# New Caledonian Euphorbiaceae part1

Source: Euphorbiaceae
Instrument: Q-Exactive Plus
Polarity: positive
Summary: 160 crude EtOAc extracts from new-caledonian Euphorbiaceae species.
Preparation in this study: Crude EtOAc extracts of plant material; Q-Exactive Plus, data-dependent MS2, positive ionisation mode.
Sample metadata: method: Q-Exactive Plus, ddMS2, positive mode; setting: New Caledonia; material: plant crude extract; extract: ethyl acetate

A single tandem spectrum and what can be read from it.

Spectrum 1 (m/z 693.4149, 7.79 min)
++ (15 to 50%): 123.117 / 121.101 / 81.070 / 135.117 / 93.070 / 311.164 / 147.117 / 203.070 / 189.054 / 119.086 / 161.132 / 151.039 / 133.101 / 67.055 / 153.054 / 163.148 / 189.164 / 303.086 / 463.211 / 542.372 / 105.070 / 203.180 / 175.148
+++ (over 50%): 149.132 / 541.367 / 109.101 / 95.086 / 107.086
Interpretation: By mass alone: 163.148 C12H19+, 153.054 C8H9O3+, 119.086 C9H11+, 109.101 C8H13+, 107.086 C8H11+, 105.070 C8H9+, 95.086 C7H11+, 93.070 C7H9+, 81.070 C6H9+, 67.055 C5H7+.
